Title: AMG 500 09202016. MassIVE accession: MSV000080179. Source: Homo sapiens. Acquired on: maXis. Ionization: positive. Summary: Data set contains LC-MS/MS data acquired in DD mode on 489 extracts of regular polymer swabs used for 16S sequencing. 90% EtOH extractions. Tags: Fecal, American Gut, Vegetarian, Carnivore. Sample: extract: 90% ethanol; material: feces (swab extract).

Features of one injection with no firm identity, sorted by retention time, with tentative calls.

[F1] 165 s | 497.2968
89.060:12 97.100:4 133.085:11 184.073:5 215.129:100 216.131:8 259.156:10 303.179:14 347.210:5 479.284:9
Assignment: Ion C23H45O11+, likely [M+H]+ of C23H44O11; structure open.
Peak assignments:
m/z 479.284 C23H43O10+
m/z 347.210 C17H31O7+
m/z 303.179 C15H27O6+
m/z 259.156 C13H23O5+
m/z 215.129 C11H19O4+
m/z 133.085 C6H13O3+
m/z 89.060 C4H9O2+
Chance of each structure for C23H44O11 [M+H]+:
O=C(CCCCCCCC(=O)OCCOCCOCCOCCO)OCCOCCOCCO (in silico), p=0.08
O=C(O)CCCCCCCC(=O)OCCOCCOCCOCCOCCOCCOCCO (in silico), p=0.05
other, p=0.87

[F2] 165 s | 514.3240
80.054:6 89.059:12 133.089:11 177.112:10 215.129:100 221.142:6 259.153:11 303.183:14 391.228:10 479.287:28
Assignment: Ion C23H48NO11+, likely [M+NH4]+ of C23H44O11; structure open.
Peak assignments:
m/z 479.287 C23H43O10+
m/z 259.153 C13H23O5+
m/z 215.129 C11H19O4+
m/z 177.112 C8H17O4+
m/z 89.059 C4H9O2+
Chance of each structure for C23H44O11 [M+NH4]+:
O=C(O)CCCCCCCC(=O)OCCOCCOCCOCCOCCOCCOCCO (in silico), p=0.15
O=C(CCCCCCCC(=O)OCCOCCOCCOCCO)OCCOCCOCCO (in silico), p=0.07
other, p=0.78

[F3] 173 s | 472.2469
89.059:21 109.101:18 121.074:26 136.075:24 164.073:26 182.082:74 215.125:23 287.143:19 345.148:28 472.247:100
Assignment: Best ion formula, uncertain: C23H39NO7P+. The call may need more than this one scan.
Peak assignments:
m/z 472.247 C23H39NO7P+ (precursor)
m/z 345.148 C16H26O6P+
m/z 287.143 C14H24O4P+
m/z 182.082 C9H12NO3+
m/z 136.075 C8H10NO+
m/z 109.101 C8H13+
m/z 89.059 C4H9O2+

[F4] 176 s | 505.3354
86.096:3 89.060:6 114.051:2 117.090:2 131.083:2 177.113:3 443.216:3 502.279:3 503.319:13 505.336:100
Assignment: Best ion formula, uncertain: C34H41N4+. This scan alone may not settle the call.

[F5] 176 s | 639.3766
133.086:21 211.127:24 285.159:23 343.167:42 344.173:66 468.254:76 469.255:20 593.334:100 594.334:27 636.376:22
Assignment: Ion C35H51N4O7+, likely [M+H]+ of C35H50N4O7; structure open. Class: Tetrapyrroles and derivatives. This scan alone may not settle the call.
Peak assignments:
m/z 593.334 C33H45N4O6+
m/z 285.159 C17H21N2O2+
m/z 211.127 C7H19N2O5+

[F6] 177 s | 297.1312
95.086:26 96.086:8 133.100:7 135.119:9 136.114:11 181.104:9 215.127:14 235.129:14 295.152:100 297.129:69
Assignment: The ion is C13H22NaO6+. This scan alone may not settle the call.

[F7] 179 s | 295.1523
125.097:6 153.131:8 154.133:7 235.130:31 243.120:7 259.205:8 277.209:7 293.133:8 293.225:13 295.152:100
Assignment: The ion is C14H24NaO5+. This scan alone may not settle the call.

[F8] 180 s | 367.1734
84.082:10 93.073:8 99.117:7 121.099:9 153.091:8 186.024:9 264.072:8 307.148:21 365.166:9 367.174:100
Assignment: Low-mass fragments fit 99.117 C7H15+, 84.082 C5H10N+. Often a marker: 84.082 (lysine or pipecolate immonium); isomers are possible. No formula scored well. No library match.
